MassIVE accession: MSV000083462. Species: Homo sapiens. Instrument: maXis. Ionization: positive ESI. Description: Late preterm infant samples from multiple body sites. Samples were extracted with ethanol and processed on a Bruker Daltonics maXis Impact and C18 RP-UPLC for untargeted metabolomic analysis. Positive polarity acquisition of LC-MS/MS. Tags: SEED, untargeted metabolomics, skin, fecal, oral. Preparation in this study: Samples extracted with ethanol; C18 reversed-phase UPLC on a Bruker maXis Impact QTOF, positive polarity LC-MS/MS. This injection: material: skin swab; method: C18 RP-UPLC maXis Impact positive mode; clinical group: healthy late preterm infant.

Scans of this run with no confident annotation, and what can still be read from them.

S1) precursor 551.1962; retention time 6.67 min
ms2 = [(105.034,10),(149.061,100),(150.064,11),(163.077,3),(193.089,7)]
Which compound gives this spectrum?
Best ion formula, uncertain: C30H31O10+. This scan alone may not settle the call. (p = 0.74).
Assigned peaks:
- 105.034 C7H5O+
- 149.061 C9H9O2+

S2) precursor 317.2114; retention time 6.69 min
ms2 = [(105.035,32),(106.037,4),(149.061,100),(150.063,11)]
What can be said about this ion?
Best ion formula, uncertain: C18H30NaO3+. Another ion of the same compound would help confirm this. (p = 0.81).
Assigned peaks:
- 105.035 C7H5O+
- 149.061 C9H9O2+

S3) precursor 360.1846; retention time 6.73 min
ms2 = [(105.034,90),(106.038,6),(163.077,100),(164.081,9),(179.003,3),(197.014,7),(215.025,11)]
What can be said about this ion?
Tentatively Di(propylene glycol) dibenzoate, CC(COCC(C)OC(=O)c1ccccc1)OC(=O)c1ccccc1 (C20H22O5, [M+NH4]+). Class: Benzene and substituted derivatives. (p = 0.62).
Assigned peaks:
- 105.034 C7H5O+
- 163.077 C10H11O2+
Candidates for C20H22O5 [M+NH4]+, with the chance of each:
- Di(propylene glycol) dibenzoate, CC(COCC(C)OC(=O)c1ccccc1)OC(=O)c1ccccc1, p=0.62
- 2-(2-benzoyloxypropoxy)propyl benzoate, CC(COC(=O)c1ccccc1)OCC(C)OC(=O)c1ccccc1, p=0.14
- 2-(1-benzoyloxypropan-2-yloxy)propyl benzoate, CC(COC(=O)c1ccccc1)OC(C)COC(=O)c1ccccc1, p=0.06
- 3-(3-benzoyloxypropoxy)propyl benzoate, O=C(OCCCOCCCOC(=O)c1ccccc1)c1ccccc1, p=0.04
- other, p=0.14

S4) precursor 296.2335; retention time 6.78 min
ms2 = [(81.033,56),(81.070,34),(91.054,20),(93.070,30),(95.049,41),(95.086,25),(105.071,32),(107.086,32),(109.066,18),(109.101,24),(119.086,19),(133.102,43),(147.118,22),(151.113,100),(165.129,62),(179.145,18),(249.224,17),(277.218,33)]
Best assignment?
A weak lead: FA 18:3;O, C18H30O3, [M+H]+. The selected precursor is its M+1 isotope peak. (p = 0.64)

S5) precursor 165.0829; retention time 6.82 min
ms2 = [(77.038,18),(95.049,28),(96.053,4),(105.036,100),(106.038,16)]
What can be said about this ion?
Best ion formula, uncertain: C10H11O2+. The selected precursor is its M+2 isotope peak.

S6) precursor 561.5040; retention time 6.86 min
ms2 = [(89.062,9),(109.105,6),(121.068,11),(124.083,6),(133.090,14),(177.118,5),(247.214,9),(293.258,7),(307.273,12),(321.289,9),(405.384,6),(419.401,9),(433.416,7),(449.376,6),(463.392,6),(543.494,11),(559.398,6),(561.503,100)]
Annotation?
Precursor loses H2O to 543.494. Small ions: 89.062 C4H9O2+. Commonly read as 89.062 (polyethylene glycol unit), though other structures fit. Formula: undetermined. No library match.

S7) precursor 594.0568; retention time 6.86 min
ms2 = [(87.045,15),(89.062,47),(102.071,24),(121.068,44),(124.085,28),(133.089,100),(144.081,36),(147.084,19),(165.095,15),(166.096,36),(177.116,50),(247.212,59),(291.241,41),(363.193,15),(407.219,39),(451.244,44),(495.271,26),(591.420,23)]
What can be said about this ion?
Small ions: 89.062 C4H9O2+, 87.045 C4H7O2+. Commonly read as 89.062 (polyethylene glycol unit), though other structures fit. Formula: undetermined. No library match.

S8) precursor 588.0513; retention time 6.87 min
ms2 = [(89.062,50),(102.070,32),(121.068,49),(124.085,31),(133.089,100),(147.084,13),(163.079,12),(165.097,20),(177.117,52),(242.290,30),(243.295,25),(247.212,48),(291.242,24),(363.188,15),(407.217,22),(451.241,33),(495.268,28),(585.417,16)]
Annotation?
Small ions: 89.062 C4H9O2+. Commonly read as 89.062 (polyethylene glycol unit), though other structures fit. Formula: undetermined. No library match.

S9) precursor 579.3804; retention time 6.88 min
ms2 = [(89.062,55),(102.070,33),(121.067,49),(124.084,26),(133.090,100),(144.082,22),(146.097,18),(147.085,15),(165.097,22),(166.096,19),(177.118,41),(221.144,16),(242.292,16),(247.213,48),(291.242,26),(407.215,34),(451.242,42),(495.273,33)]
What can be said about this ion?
Small ions: 89.062 C4H9O2+. Commonly read as 89.062 (polyethylene glycol unit), though other structures fit. Formula: undetermined. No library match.

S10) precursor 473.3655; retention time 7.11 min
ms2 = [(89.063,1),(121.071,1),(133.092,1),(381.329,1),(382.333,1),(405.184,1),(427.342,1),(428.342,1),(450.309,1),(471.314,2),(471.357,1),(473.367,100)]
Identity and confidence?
Best ion formula, uncertain: C30H49O4+. This scan alone may not settle the call.

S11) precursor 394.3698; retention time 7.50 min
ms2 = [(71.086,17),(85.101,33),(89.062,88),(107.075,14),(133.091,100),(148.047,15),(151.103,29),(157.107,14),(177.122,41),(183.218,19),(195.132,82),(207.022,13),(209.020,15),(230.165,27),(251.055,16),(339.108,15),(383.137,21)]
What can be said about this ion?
Small ions: 85.101 C6H13+, 71.086 C5H11+. Formula: undetermined. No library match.

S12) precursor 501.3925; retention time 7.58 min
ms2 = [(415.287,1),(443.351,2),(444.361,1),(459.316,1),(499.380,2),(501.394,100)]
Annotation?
Candidate ion formulas, none certain: C32H53O4+ (score 0.18, explains 83%). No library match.

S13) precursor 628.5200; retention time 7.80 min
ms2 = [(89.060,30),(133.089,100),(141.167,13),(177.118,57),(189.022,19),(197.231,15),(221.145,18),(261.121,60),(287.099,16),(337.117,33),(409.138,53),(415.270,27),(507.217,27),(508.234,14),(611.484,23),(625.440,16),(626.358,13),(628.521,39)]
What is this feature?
Small ions: 89.060 C4H9O2+. Commonly read as 89.060 (polyethylene glycol unit), though other structures fit. Formula: undetermined. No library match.

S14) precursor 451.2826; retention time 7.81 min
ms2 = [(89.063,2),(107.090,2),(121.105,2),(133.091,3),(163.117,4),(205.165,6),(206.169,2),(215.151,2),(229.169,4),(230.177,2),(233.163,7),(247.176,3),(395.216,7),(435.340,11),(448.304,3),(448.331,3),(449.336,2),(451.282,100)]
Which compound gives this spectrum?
The ion is C27H40NaO4+. Another ion of the same compound would help confirm this.

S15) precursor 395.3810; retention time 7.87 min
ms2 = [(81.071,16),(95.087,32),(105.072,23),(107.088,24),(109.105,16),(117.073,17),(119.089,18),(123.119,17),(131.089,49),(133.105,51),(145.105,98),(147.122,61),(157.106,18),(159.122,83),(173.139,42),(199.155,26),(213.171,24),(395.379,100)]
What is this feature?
Small ions: 95.087 C7H11+, 81.071 C6H9+. Formula: undetermined. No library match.

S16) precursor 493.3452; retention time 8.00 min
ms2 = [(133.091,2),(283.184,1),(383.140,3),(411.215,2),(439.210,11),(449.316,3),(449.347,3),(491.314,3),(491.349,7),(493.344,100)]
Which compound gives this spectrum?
Best ion formula, uncertain: C29H46N2NaO3+. Another ion of the same compound would help confirm this.

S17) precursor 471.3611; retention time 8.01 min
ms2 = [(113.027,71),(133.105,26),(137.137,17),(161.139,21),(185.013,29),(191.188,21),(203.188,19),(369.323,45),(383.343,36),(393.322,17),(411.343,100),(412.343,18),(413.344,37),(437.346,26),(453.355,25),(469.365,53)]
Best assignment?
Best ion formula, uncertain: C29H47N2O3+. This scan alone may not settle the call.

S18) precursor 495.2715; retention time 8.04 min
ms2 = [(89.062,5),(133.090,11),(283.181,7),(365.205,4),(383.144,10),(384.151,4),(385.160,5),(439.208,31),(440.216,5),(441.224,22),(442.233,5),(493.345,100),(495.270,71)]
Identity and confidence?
Best ion formula, uncertain: C30H40O4P+. This scan alone may not settle the call.

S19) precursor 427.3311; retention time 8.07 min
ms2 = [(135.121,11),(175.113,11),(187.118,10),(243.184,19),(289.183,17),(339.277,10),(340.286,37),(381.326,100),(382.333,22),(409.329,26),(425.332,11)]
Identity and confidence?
Precursor loses CH2O2 to 381.326. Candidate ion formulas, none certain: C27H43N2O2+ (score 0.60, explains 62%); C22H43N4O4+ (score 0.09, explains 69%). The first would be C27H42N2O2 as [M+H]+. Assuming C27H43N2O2+: assigned ions: 381.326 C26H41N2+, 339.277 C23H35N2+, 243.184 C16H23N2+, 175.113 C12H15O+. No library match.

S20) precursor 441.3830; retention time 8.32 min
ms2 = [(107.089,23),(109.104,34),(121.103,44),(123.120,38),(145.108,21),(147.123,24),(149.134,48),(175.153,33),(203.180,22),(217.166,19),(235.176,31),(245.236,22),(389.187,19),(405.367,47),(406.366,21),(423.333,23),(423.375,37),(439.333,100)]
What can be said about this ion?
Precursor loses H2O to 423.375. Small ions: 149.134 C11H17+, 121.103 C9H13+. Formula: undetermined. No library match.

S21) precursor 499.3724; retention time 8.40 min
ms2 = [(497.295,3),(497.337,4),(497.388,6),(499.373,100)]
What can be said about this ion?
Best ion formula, uncertain: C30H52NaO4+. This scan alone may not settle the call.

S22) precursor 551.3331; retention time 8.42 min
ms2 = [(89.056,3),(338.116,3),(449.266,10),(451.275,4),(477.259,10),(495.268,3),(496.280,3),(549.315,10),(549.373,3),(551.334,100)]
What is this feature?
Best ion formula, uncertain: C33H44FN2O4+. This scan alone may not settle the call. (p = 0.73).
Assigned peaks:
- 338.116 C20H17FNO3+
- 449.266 C29H37O4+
- 477.259 C29H34FN2O3+ (C4H10O lost)
- 495.268 C29H36FN2O4+ (C4H8 lost)
- 551.334 C33H44FN2O4+ precursor
Candidates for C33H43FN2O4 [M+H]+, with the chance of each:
- Cc1nc2c(cc(C3CCC(C)(C)CC3)n2C)c(-c2cc(F)c3c(c2C)CCCO3)c1C(OC(C)(C)C)C(=O)O, p=0.27
- other, p=0.73

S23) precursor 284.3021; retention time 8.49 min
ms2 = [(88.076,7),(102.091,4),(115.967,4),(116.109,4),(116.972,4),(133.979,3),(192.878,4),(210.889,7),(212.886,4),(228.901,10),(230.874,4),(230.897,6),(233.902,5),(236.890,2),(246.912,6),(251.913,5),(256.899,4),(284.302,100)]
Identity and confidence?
Likely inorganic or metal-containing ion. This scan alone may not settle the call. (p = 0.67)

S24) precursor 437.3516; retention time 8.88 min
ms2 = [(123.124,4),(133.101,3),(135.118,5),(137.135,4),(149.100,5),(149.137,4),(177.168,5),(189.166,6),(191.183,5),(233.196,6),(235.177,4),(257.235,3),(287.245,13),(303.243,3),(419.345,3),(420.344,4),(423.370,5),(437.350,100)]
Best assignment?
Precursor loses H2O to 419.345. Small ions: 135.118 C10H15+. Formula: undetermined. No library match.

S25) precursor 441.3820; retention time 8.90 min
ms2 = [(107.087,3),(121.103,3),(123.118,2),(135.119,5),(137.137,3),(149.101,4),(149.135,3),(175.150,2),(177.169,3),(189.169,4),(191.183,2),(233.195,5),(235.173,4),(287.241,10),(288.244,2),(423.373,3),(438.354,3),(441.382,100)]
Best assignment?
Precursor loses H2O to 423.373. Small ions: 135.119 C10H15+, 123.118 C9H15+, 121.103 C9H13+, 107.087 C8H11+. Candidate ion formulas, none certain: C24H49N4O3+ (score 0.10, explains 66%). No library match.
